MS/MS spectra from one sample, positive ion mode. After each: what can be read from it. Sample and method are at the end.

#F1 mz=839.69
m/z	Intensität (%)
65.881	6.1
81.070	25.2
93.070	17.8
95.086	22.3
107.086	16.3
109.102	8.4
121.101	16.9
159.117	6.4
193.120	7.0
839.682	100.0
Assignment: Small ions: 159.117 C12H15+, 109.102 C8H13+, 107.086 C8H11+, 95.086 C7H11+, 93.070 C7H9+, 81.070 C6H9+. RT 10.3 min.

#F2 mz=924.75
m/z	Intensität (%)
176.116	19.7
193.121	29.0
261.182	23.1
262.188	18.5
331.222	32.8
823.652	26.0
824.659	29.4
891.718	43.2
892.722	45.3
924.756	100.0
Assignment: Unknown. RT 10.2 min.

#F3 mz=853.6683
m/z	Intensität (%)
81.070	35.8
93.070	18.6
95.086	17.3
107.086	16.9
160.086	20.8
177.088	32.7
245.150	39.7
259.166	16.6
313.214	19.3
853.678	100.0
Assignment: Small ions: 107.086 C8H11+, 95.086 C7H11+, 93.070 C7H9+, 81.070 C6H9+. RT 10.0 min.

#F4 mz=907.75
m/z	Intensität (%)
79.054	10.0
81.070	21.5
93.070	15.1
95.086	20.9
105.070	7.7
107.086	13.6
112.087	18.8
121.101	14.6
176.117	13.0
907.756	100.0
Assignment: Small ions: 112.087 C5H10N3+, 107.086 C8H11+, 105.070 C8H9+, 95.086 C7H11+, 93.070 C7H9+, 81.070 C6H9+, 79.054 C6H7+. RT 10.8 min.

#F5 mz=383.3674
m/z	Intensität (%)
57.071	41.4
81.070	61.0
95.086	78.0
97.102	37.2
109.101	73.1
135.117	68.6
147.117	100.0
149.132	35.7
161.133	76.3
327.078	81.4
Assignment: Small ions: 161.133 C12H17+, 149.132 C11H17+, 147.117 C11H15+, 135.117 C10H15+, 109.101 C8H13+, 97.102 C7H13+, 95.086 C7H11+, 81.070 C6H9+. RT 10.0 min.

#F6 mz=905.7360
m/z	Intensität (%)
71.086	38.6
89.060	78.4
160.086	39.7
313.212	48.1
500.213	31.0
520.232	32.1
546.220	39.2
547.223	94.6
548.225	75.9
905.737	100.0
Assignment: Small ions: 89.060 C4H9O2+, 71.086 C5H11+. RT 10.9 min.

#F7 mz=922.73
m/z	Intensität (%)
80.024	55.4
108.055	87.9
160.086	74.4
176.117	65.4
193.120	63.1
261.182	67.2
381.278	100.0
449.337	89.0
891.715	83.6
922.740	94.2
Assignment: No confident match or formula. RT 10.5 min.

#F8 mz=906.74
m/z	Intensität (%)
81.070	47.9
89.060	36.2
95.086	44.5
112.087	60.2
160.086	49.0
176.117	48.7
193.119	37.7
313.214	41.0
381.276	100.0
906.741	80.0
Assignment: Small ions: 112.087 C5H10N3+, 95.086 C7H11+, 89.060 C4H9O2+, 81.070 C6H9+. RT 10.9 min.

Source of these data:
Organism or sample type: Euphorbiaceae
MS platform: Q-Exactive Plus
Preparation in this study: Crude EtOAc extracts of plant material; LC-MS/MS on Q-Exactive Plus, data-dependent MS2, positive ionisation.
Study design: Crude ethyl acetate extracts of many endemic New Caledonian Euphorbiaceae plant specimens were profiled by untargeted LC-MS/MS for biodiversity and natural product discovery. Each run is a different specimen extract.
Extract: ethyl acetate
Method: Q-Exactive Plus, ddMS2, positive mode
Setting: New Caledonia
Material: plant crude extract
Project: New Caledonian Euphorbiaceae part2
